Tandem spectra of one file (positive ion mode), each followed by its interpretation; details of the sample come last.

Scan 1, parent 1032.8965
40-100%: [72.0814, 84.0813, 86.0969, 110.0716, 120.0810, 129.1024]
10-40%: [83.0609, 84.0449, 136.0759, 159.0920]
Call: Fragments with one fitting formula: 159.0920 C10H11N2+, 120.0810 C8H10N+, 110.0716 C5H8N3+, 86.0969 C5H12N+, 84.0813 C5H10N+, 84.0449 C4H6NO+, 83.0609 C4H7N2+, 72.0814 C4H10N+. RT = 355 s

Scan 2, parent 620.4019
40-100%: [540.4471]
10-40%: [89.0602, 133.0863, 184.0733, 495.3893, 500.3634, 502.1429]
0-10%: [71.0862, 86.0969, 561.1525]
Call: Precursor loses SO3 to 540.4471. Fragments with one fitting formula: 133.0863 C6H13O3+, 89.0602 C4H9O2+, 86.0969 C5H12N+, 71.0862 C5H11+. RT = 226 s

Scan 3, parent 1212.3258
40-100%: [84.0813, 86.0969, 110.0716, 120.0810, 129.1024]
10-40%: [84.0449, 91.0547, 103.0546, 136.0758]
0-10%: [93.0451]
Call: Fragments with one fitting formula: 120.0810 C8H10N+, 110.0716 C5H8N3+, 103.0546 C8H7+, 93.0451 C5H5N2+, 91.0547 C7H7+, 86.0969 C5H12N+, 84.0813 C5H10N+, 84.0449 C4H6NO+. RT = 362 s

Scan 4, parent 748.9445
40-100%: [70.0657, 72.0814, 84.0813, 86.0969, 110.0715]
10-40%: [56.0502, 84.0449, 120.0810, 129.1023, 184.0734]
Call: Fragments with one fitting formula: 120.0810 C8H10N+, 110.0715 C5H8N3+, 86.0969 C5H12N+, 84.0813 C5H10N+, 84.0449 C4H6NO+, 72.0814 C4H10N+, 70.0657 C4H8N+, 56.0502 C3H6N+. RT = 348 s

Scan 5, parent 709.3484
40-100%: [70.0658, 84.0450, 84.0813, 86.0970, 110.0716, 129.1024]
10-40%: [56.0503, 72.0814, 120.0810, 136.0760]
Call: Candidate ion formulas, none certain: C30H53N4O15+, score 0.11. Fragments with one fitting formula: 120.0810 C8H10N+, 110.0716 C5H8N3+, 86.0970 C5H12N+, 84.0813 C5H10N+, 84.0450 C4H6NO+, 72.0814 C4H10N+, 70.0658 C4H8N+, 56.0503 C3H6N+. RT = 366 s

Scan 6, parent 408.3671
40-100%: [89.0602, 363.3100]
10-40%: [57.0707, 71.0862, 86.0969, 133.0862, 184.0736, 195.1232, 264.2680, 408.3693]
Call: Precursor loses C2H7N to 363.3100. Fragments with one fitting formula: 89.0602 C4H9O2+, 86.0969 C5H12N+, 71.0862 C5H11+, 57.0707 C4H9+. RT = 229 s

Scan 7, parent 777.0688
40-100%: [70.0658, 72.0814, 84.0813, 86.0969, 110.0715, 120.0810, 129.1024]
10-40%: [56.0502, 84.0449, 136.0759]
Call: Fragments with one fitting formula: 120.0810 C8H10N+, 110.0715 C5H8N3+, 86.0969 C5H12N+, 84.0813 C5H10N+, 84.0449 C4H6NO+, 72.0814 C4H10N+, 70.0658 C4H8N+, 56.0502 C3H6N+. RT = 351 s

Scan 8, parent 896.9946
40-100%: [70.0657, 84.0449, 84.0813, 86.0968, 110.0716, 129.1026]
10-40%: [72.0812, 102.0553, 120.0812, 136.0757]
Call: Fragments with one fitting formula: 120.0812 C8H10N+, 102.0553 C4H8NO2+, 86.0968 C5H12N+, 84.0813 C5H10N+, 84.0449 C4H6NO+, 72.0812 C4H10N+, 70.0657 C4H8N+. RT = 371 s

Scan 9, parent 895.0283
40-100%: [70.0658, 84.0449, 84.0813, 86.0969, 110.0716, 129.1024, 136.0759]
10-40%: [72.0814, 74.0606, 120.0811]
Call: Fragments with one fitting formula: 120.0811 C8H10N+, 110.0716 C5H8N3+, 86.0969 C5H12N+, 84.0813 C5H10N+, 84.0449 C4H6NO+, 74.0606 C3H8NO+, 72.0814 C4H10N+, 70.0658 C4H8N+. RT = 367 s

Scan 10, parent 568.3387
40-100%: [86.0969 [C5H12N+], 104.1073 [C5H14NO+], 184.0733 [C5H15NO4P+]]
10-40%: [60.0815 [C3H10N+], 125.0000 [C2H6O4P+], 568.3387 [C30H51NO7P+ precursor]]
0-10%: [71.0735, 98.9845 [H4O4P+], 509.2576, 550.3302 [C30H49NO6P+ loss of H2O]]
Call: A weak lead: LPC 22:6, C30H50NO7P, [M+H]+. RT = 192 s

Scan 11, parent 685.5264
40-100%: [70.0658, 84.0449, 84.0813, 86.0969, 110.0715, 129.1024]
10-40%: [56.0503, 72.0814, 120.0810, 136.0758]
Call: Fragments with one fitting formula: 120.0810 C8H10N+, 110.0715 C5H8N3+, 86.0969 C5H12N+, 84.0813 C5H10N+, 84.0449 C4H6NO+, 72.0814 C4H10N+, 70.0658 C4H8N+, 56.0503 C3H6N+. RT = 366 s

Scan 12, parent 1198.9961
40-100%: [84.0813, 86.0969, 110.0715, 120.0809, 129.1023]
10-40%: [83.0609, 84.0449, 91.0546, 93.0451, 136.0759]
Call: Fragments with one fitting formula: 120.0809 C8H10N+, 110.0715 C5H8N3+, 93.0451 C5H5N2+, 91.0546 C7H7+, 86.0969 C5H12N+, 84.0813 C5H10N+, 84.0449 C4H6NO+, 83.0609 C4H7N2+. RT = 156 s

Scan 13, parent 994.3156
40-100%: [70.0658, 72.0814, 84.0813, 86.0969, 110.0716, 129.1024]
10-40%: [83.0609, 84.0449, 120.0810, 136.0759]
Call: Fragments with one fitting formula: 120.0810 C8H10N+, 110.0716 C5H8N3+, 86.0969 C5H12N+, 84.0813 C5H10N+, 84.0449 C4H6NO+, 83.0609 C4H7N2+, 72.0814 C4H10N+, 70.0658 C4H8N+. RT = 351 s

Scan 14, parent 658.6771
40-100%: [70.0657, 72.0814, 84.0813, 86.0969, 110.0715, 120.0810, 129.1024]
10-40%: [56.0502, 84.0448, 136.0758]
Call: Fragments with one fitting formula: 120.0810 C8H10N+, 110.0715 C5H8N3+, 86.0969 C5H12N+, 84.0813 C5H10N+, 84.0448 C4H6NO+, 72.0814 C4H10N+, 70.0657 C4H8N+, 56.0502 C3H6N+. RT = 156 s

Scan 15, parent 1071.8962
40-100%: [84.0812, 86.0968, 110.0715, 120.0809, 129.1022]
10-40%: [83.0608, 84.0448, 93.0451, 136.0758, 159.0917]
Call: Fragments with one fitting formula: 159.0917 C10H11N2+, 120.0809 C8H10N+, 110.0715 C5H8N3+, 93.0451 C5H5N2+, 86.0968 C5H12N+, 84.0812 C5H10N+, 84.0448 C4H6NO+, 83.0608 C4H7N2+. RT = 153 s

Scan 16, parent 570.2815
40-100%: [88.0397 [C3H6NO2+], 91.0547 [C7H7+], 385.2735]
10-40%: [67.0549 [C5H7+], 79.0546 [C6H7+], 81.0704 [C6H9+], 93.0702 [C7H9+], 98.9845 [H4O4P+], 105.0701 [C8H9+], 106.0500 [C3H8NO3+]]
Call: The ion is C28H45NO9P+. Likely class: Glycerophospholipids. RT = 239 s

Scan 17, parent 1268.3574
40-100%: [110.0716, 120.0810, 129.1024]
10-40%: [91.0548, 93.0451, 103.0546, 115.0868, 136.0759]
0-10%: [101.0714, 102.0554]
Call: Fragments with one fitting formula: 120.0810 C8H10N+, 115.0868 C5H11N2O+, 110.0716 C5H8N3+, 103.0546 C8H7+, 102.0554 C4H8NO2+, 101.0714 C4H9N2O+, 93.0451 C5H5N2+, 91.0548 C7H7+. RT = 359 s

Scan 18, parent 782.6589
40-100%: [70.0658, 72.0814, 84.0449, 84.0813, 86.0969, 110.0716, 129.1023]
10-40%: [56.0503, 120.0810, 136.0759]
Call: Fragments with one fitting formula: 120.0810 C8H10N+, 110.0716 C5H8N3+, 86.0969 C5H12N+, 84.0813 C5H10N+, 84.0449 C4H6NO+, 72.0814 C4H10N+, 70.0658 C4H8N+, 56.0503 C3H6N+. RT = 363 s

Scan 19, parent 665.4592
40-100%: [540.4474 [C29H58N5O4+ loss of C5H3NO3]]
10-40%: [74.0970 [C4H12N+], 89.0602, 184.0727 [C7H10N3O3+], 495.3912 [C27H51N4O4+ loss of C7H10N2O3], 585.4755]
0-10%: [57.0706 [C4H9+], 59.0498 [C3H7O+], 86.0969 [C5H12N+], 545.3939]
Call: Best ion formula, uncertain: C34H61N6O7+. This spectrum alone may not be enough to confirm it. RT = 228 s

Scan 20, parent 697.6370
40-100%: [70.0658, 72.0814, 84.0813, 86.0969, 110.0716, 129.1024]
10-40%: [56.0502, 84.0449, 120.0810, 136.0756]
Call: Fragments with one fitting formula: 120.0810 C8H10N+, 110.0716 C5H8N3+, 86.0969 C5H12N+, 84.0813 C5H10N+, 84.0449 C4H6NO+, 72.0814 C4H10N+, 70.0658 C4H8N+, 56.0502 C3H6N+. RT = 364 s

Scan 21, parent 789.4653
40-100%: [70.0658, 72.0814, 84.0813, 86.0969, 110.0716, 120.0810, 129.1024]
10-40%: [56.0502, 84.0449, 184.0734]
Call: Fragments with one fitting formula: 120.0810 C8H10N+, 110.0716 C5H8N3+, 86.0969 C5H12N+, 84.0813 C5H10N+, 84.0449 C4H6NO+, 72.0814 C4H10N+, 70.0658 C4H8N+, 56.0502 C3H6N+. RT = 350 s

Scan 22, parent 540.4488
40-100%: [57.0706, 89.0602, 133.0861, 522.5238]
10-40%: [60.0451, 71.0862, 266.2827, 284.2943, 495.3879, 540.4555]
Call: Fragments with one fitting formula: 89.0602 C4H9O2+, 71.0862 C5H11+, 60.0451 C2H6NO+, 57.0706 C4H9+. RT = 250 s

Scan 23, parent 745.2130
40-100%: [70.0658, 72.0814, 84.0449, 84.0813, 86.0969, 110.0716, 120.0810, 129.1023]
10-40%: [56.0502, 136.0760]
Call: Fragments with one fitting formula: 120.0810 C8H10N+, 110.0716 C5H8N3+, 86.0969 C5H12N+, 84.0813 C5H10N+, 84.0449 C4H6NO+, 72.0814 C4H10N+, 70.0658 C4H8N+, 56.0502 C3H6N+. RT = 351 s

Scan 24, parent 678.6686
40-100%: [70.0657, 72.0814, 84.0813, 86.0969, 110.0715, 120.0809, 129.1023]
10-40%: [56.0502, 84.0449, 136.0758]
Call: Fragments with one fitting formula: 120.0809 C8H10N+, 110.0715 C5H8N3+, 86.0969 C5H12N+, 84.0813 C5H10N+, 84.0449 C4H6NO+, 72.0814 C4H10N+, 70.0657 C4H8N+, 56.0502 C3H6N+. RT = 157 s

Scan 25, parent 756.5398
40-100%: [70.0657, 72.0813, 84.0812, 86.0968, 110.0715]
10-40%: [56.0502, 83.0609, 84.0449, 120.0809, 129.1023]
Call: Fragments with one fitting formula: 120.0809 C8H10N+, 110.0715 C5H8N3+, 86.0968 C5H12N+, 84.0812 C5H10N+, 84.0449 C4H6NO+, 83.0609 C4H7N2+, 72.0813 C4H10N+, 70.0657 C4H8N+, 56.0502 C3H6N+. RT = 152 s

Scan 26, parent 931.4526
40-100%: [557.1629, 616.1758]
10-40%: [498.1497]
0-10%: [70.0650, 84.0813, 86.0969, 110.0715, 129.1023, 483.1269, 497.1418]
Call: Fragments with one fitting formula: 110.0715 C5H8N3+, 86.0969 C5H12N+, 84.0813 C5H10N+, 70.0650 C4H8N+. RT = 176 s

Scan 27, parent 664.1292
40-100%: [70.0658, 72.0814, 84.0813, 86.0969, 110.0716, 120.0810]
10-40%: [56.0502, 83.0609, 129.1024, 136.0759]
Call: Fragments with one fitting formula: 120.0810 C8H10N+, 110.0716 C5H8N3+, 86.0969 C5H12N+, 84.0813 C5H10N+, 83.0609 C4H7N2+, 72.0814 C4H10N+, 70.0658 C4H8N+, 56.0502 C3H6N+. RT = 364 s

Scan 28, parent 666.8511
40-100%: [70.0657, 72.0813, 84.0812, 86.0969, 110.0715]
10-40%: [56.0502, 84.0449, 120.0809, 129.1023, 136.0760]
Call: Fragments with one fitting formula: 120.0809 C8H10N+, 110.0715 C5H8N3+, 86.0969 C5H12N+, 84.0812 C5H10N+, 84.0449 C4H6NO+, 72.0813 C4H10N+, 70.0657 C4H8N+, 56.0502 C3H6N+. RT = 156 s

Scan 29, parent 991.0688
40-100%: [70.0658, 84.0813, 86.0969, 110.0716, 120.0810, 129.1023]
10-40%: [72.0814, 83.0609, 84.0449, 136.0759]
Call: Fragments with one fitting formula: 120.0810 C8H10N+, 110.0716 C5H8N3+, 86.0969 C5H12N+, 84.0813 C5H10N+, 84.0449 C4H6NO+, 83.0609 C4H7N2+, 72.0814 C4H10N+, 70.0658 C4H8N+. RT = 363 s

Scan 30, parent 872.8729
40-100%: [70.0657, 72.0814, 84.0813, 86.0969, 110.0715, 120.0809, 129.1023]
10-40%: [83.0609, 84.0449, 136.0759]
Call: Fragments with one fitting formula: 120.0809 C8H10N+, 110.0715 C5H8N3+, 86.0969 C5H12N+, 84.0813 C5H10N+, 84.0449 C4H6NO+, 83.0609 C4H7N2+, 72.0814 C4H10N+, 70.0657 C4H8N+. RT = 166 s

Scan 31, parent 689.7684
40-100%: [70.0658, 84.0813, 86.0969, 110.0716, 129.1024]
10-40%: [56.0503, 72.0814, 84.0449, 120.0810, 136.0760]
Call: Fragments with one fitting formula: 120.0810 C8H10N+, 86.0969 C5H12N+, 84.0813 C5H10N+, 84.0449 C4H6NO+, 72.0814 C4H10N+, 70.0658 C4H8N+, 56.0503 C3H6N+. RT = 366 s

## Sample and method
Organism: Golden Syrian hamster
Acquired on: Q Exactive Plus
Sample: material: spleen; health: infected with Leishmania donovani; method: C8 column, positive mode, Q Exactive Plus; treatment: no antibiotics
Project: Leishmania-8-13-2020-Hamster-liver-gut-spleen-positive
